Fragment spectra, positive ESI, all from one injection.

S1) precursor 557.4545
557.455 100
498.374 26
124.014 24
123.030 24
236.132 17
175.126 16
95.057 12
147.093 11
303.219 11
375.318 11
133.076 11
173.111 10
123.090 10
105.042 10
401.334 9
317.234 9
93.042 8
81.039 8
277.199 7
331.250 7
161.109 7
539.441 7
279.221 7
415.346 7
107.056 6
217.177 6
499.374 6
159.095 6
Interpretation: Precursor loses H2O to 539.441. Fragments with one fitting formula: 133.076 C8H9N2+. Eluted at 5.1 min.

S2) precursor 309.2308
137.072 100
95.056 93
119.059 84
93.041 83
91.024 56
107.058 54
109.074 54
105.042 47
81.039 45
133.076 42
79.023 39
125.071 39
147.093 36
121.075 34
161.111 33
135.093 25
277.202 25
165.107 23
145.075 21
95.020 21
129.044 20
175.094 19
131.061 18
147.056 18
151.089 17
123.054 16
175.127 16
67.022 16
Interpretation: Fragments with one fitting formula: 145.075 C9H9N2+, 133.076 C8H9N2+, 131.061 C8H7N2+, 129.044 C8H5N2+, 121.075 C7H9N2+. Eluted at 4.9 min.

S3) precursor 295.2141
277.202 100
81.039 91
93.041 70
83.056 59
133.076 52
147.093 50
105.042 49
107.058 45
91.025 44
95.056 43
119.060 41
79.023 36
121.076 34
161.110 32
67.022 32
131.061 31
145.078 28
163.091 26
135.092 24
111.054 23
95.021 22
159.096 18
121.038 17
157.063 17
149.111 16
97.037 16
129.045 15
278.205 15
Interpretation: Precursor loses H2O to 277.202. Fragments with one fitting formula: 135.092 C8H11N2+, 133.076 C8H9N2+, 131.061 C8H7N2+, 121.076 C7H9N2+, 119.060 C7H7N2+. Eluted at 4.1 min.

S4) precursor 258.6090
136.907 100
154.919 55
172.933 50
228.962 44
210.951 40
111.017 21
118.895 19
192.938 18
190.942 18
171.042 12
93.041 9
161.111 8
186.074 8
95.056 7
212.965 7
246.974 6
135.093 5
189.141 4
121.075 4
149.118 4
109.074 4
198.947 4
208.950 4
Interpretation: Likely inorganic or metal-containing ion. Eluted at 4.8 min.

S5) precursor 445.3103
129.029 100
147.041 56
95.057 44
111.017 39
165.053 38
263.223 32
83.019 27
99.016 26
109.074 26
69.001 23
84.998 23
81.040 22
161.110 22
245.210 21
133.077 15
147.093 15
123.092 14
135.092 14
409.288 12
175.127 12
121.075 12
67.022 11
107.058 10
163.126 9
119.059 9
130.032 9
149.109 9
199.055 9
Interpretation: Precursor loses 2 H2O to 409.288. Fragments with one fitting formula: 135.092 C8H11N2+, 123.092 C7H11N2+, 121.075 C7H9N2+. Eluted at 5.2 min.

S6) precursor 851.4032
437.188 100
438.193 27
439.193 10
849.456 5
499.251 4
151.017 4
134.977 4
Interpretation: Best ion formula, uncertain: C48H60NaO12+. Eluted at 4.6 min.
Ranked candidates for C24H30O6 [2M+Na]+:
Eplerenone, COC(=O)C1CC2=CC(=O)CCC2(C)C23OC2CC2(C)C(CCC24CCC(=O)O4)C13 (0.30)
not listed (0.70)

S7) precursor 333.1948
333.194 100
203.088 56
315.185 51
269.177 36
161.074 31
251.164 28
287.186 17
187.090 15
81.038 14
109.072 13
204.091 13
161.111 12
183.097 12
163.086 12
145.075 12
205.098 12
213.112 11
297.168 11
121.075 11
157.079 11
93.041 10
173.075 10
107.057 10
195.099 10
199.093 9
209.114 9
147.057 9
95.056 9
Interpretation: Precursor loses H2O to 315.185, CH2O2 + H2O to 269.177. Eluted at 4.0 min.

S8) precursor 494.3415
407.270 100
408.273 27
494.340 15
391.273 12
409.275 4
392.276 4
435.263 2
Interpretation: Ranked ion formulas (unconfirmed): C28H49NO4P+ (64% of fragment height). Eluted at 5.0 min.

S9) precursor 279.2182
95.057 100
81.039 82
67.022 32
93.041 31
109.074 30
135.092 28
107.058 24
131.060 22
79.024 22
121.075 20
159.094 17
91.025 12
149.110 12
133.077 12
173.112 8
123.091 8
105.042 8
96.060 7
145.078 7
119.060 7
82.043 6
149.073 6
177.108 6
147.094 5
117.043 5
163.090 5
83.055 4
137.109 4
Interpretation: Fragments with one fitting formula: 135.092 C8H11N2+, 123.091 C7H11N2+, 119.060 C7H7N2+. Eluted at 5.0 min.

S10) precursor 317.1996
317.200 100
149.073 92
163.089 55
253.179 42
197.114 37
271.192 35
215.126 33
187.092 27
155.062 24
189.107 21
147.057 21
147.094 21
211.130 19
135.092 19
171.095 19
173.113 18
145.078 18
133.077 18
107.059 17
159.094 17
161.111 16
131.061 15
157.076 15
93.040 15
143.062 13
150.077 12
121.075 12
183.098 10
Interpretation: Fragments with one fitting formula: 157.076 C10H9N2+, 135.092 C8H11N2+, 121.075 C7H9N2+. Eluted at 4.8 min.

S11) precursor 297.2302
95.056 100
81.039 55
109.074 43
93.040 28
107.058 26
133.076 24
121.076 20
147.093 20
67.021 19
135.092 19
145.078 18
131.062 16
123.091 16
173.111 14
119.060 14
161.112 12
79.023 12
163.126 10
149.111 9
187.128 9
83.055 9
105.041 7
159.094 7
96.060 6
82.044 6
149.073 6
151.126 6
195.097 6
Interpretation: Fragments with one fitting formula: 133.076 C8H9N2+, 123.091 C7H11N2+, 121.076 C7H9N2+, 119.060 C7H7N2+. Eluted at 4.9 min.

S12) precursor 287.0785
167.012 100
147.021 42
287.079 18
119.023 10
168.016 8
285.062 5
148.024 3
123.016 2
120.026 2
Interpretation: Ranked ion formulas (unconfirmed): C11H16N2O5P+ (70% of fragment height). Eluted at 4.0 min.

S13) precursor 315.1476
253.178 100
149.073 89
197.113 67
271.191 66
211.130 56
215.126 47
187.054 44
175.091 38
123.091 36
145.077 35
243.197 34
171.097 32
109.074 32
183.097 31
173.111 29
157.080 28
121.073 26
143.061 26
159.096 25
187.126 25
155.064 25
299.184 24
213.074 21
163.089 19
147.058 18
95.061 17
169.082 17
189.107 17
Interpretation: Fragments with one fitting formula: 123.091 C7H11N2+, 95.061 C5H7N2+. Eluted at 4.0 min.

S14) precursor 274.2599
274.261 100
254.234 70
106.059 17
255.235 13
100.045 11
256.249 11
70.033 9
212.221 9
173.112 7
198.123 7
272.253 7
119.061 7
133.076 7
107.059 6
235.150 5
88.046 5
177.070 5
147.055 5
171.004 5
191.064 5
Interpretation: Precursor loses H2O to 256.249. Eluted at 4.3 min.

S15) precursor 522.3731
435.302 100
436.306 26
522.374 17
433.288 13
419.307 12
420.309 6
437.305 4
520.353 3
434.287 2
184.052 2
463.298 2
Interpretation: Ranked ion formulas (unconfirmed): C29H52N3O3S+ (77% of fragment height). Eluted at 5.4 min.

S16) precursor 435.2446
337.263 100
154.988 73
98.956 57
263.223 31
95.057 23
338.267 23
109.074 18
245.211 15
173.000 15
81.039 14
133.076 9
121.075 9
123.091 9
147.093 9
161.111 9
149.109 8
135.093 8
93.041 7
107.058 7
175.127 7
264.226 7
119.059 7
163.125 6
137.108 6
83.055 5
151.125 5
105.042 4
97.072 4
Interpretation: Fragments with one fitting formula: 133.076 C8H9N2+, 123.091 C7H11N2+, 121.075 C7H9N2+. Eluted at 5.1 min.

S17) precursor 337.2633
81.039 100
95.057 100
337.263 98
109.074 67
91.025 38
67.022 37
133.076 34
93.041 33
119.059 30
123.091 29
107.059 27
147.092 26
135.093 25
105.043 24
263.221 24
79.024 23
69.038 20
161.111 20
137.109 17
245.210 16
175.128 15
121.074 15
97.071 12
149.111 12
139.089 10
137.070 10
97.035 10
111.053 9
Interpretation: Fragments with one fitting formula: 147.092 C9H11N2+, 133.076 C8H9N2+. Eluted at 5.0 min.

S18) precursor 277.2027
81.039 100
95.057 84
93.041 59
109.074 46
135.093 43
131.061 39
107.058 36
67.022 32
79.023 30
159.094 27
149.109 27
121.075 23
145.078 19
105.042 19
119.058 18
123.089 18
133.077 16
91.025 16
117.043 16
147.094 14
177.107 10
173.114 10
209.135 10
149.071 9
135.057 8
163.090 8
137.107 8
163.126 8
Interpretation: Fragments with one fitting formula: 137.107 C8H13N2+, 121.075 C7H9N2+. Eluted at 4.9 min.

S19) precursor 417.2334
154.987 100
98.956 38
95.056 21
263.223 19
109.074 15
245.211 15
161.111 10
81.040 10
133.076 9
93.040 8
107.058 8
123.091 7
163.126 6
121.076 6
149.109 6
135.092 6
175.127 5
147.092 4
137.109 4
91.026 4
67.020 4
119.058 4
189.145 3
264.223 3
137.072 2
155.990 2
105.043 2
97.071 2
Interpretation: Fragments with one fitting formula: 133.076 C8H9N2+, 123.091 C7H11N2+, 121.076 C7H9N2+. Eluted at 5.1 min.

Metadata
Organism: Butyriboletus autumniregius
Mass spectrometer: impact HD
Setting: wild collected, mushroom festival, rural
Extract: methanol
Material: mushroom fruiting body tissue
Data set: Mount Pisgah Mushrooms 2019 Samples
